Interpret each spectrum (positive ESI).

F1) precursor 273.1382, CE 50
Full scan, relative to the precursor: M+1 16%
167.0733 ... 79.7 = C12H9N+•; 176.1428 ... 26.6; 180.0813 ... 100.0 = C13H10N+ loss of C6H7N; 214.1013 ... 26.7; 273.1371 ... 42.6 = C19H17N2+ precursor
Which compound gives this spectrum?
Ion formula probably C19H17N2+. RT 251 s.
Candidates for C19H16N2 [M+H]+, with the chance of each: 25% N,N'-diphenylbenzenecarboximidamide, c1ccc(N=C(Nc2ccccc2)c2ccccc2)cc1; 75% not listed

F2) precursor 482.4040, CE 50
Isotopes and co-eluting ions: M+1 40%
89.0599 ... 100.0; 124.0807 ... 49.4; 133.0859 ... 65.8; 141.0398 ... 49.2 = C3H9O6+; 389.9098 ... 47.9
Which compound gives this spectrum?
Likely formula C25H52O7 ([M+NH4]+, ion C25H56NO7+). A better scan would help confirm this. RT 255 s.
Candidates for C25H52O7 [M+NH4]+, with the chance of each: 23% CCCCCCCCCCCCCOCCOCCOCCOCCOCCOCCO; 4% CC(C)CCCCCCCCCCOCCOCCOCCOCCOCCOCCO; 73% not listed

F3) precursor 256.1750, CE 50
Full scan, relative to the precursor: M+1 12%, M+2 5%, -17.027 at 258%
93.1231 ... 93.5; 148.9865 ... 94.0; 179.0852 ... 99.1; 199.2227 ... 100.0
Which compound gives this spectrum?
The ion is C10H26NO6+. This ion alone may not settle the call. Much of the strong signal is not assigned to this ion. RT 256 s.

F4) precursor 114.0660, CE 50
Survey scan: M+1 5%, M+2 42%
44.0494 ... 79.6 = C2H6N+ loss of C2H2N2O; 96.0248 ... 7.0; 114.0664 ... 100.0 = C4H8N3O+ precursor
Identity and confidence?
Likely Creatinine, CN1CC(=O)NC1=N (C4H7N3O, [M+H]+). A better scan would help confirm this. RT 252 s.
Candidates for C4H7N3O [M+H]+, with the chance of each: 80% Creatinine, CN1CC(=O)NC1=N; 20% not listed

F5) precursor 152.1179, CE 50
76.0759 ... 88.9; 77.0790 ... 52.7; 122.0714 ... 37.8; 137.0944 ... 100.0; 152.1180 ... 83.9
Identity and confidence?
Likely formula C8H13N3 ([M+H]+, ion C8H14N3+). The spectrum may be mixed. RT 255 s.

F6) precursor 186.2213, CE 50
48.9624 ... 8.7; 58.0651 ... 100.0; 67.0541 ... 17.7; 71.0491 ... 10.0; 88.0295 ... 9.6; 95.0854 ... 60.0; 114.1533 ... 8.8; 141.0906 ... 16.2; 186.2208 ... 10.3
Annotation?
The ion is C12H28N+. The spectrum may be mixed. RT 249 s.

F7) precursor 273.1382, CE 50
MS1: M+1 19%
167.0733 ... 66.6 = C12H9N+•; 180.0807 ... 100.0 = C13H10N+ loss of C6H7N; 242.2723 ... 20.0; 273.1375 ... 41.4 = C19H17N2+ precursor
What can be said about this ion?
Ion formula probably C19H17N2+. RT 256 s.
Candidates for C19H16N2 [M+H]+, with the chance of each: 28% N,N'-diphenylbenzenecarboximidamide, c1ccc(N=C(Nc2ccccc2)c2ccccc2)cc1; 6% N-(benzhydrylideneamino)aniline, c1ccc(NN=C(c2ccccc2)c2ccccc2)cc1; 3% 1,3-diphenyl-2H-benzimidazole, c1ccc(N2CN(c3ccccc3)c3ccccc32)cc1; 63% not listed

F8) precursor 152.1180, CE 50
61.0094 ... 14.4; 76.0758 ... 51.8; 77.0789 ... 26.2; 122.0712 ... 54.4 = C6H8N3+ loss of C2H6; 137.0941 ... 100.0 = C7H11N3+•; 152.1183 ... 66.5 = C8H14N3+ precursor
Annotation?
Likely formula C8H13N3 ([M+H]+, ion C8H14N3+). RT 249 s.

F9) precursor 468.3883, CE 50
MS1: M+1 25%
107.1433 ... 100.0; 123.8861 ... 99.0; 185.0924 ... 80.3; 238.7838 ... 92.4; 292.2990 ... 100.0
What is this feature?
Ion formula probably C24H54NO7+. A better scan would help confirm this. Much of the strong signal is not assigned to this ion. RT 254 s.

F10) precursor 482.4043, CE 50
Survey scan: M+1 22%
73.9724 ... 35.7; 89.0600 ... 100.0; 133.0862 ... 42.2; 150.0464 ... 36.5; 170.0658 ... 33.3 = C4H12NO6+
What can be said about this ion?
Ion formula probably C25H56NO7+. A better scan would help confirm this. RT 249 s.

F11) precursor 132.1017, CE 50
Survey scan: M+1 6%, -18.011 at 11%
42.9287 ... 6.5; 44.0497 ... 8.2 = C2H6N+ loss of C4H8O2; 56.9442 ... 6.5; 69.0699 ... 9.1 = C5H9+ loss of CH5NO2; 86.0962 ... 100.0 = C5H12N+ loss of CH2O2; 132.1013 ... 8.1 = C6H14NO2+ precursor
What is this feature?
Likely formula C6H13NO2 ([M+H]+, ion C6H14NO2+). Likely class: Carboxylic acids and derivatives. RT 253 s.
Candidates for C6H13NO2 [M+H]+, with the chance of each: 30% Leucine, CC(C)CC(N)C(=O)O; 70% not listed

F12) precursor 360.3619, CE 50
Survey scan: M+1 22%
58.0653 ... 43.2 = C3H8N+; 91.0545 ... 100.0 = C7H7+; 197.1333 ... 39.3; 360.3629 ... 80.2 = C25H46N+ precursor
Best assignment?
Likely Cetalkonium, CCCCCCCCCCCCCCCC[N+](C)(C)Cc1ccccc1 or a close isomer (C25H46N, [M]+). Likely class: Benzene and substituted derivatives. RT 252 s.
Candidates for C25H46N [M]+, with the chance of each: 76% Cetalkonium, CCCCCCCCCCCCCCCC[N+](C)(C)Cc1ccccc1; 24% not listed

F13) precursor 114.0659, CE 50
44.0494 ... 90.8 = C2H6N+ loss of C2H2N2O; 68.0493 ... 9.7; 71.9717 ... 6.1; 111.9375 ... 7.2; 114.0658 ... 100.0 = C4H8N3O+ precursor
Annotation?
Likely formula C4H7N3O ([M+H]+, ion C4H8N3O+). RT 256 s.
Candidates for C4H7N3O [M+H]+, with the chance of each: 37% Creatinine, CN1CC(=O)NC1=N; 63% not listed

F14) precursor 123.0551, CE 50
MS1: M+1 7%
76.0945 ... 5.6; 80.0494 ... 19.9 = C5H6N+ loss of HNCO; 81.9862 ... 3.6; 82.1119 ... 3.4; 123.0552 ... 100.0 = C6H7N2O+ precursor
What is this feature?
Likely formula C6H6N2O ([M+H]+, ion C6H7N2O+). RT 256 s.
Candidates for C6H6N2O [M+H]+, with the chance of each: 43% Nicotinamide, NC(=O)c1cccnc1; 9% Isonicotinamide, NC(=O)c1ccncc1; 6% 4H-pyrrolo[1,2-e][1,2,5]oxadiazine, C1=NOc2cccn2C1; 42% not listed

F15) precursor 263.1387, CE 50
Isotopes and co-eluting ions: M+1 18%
60.0808 ... 100.0 = C3H10N+; 130.0657 ... 65.5 = C9H8N+; 132.0444 ... 56.2 = C8H6NO+; 158.0604 ... 77.5 = C10H8NO+; 165.9629 ... 47.7; 206.9660 ... 47.6
What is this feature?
Ion formula probably C14H19N2O3+. A better scan would help confirm this. RT 252 s.

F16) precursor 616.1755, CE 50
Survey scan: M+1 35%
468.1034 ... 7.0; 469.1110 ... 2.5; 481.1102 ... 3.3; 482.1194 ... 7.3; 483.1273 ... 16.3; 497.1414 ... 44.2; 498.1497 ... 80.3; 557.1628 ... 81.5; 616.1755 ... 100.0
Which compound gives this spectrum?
Candidate ion formulas, none certain: C28H30N3O13+, score 0.11. RT 249 s.

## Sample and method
Sample origin: Homo sapiens (uninfected)
Acquired on: Thermo Orbitrap Exploris 240
This injection: time: 8 h; health: uninfected; dose: 41 µM; material: red blood cells; chromatography: HILIC; Atlantis Premier BEH Z-HILIC (100 x 2.1mm, 1.7um)
Project: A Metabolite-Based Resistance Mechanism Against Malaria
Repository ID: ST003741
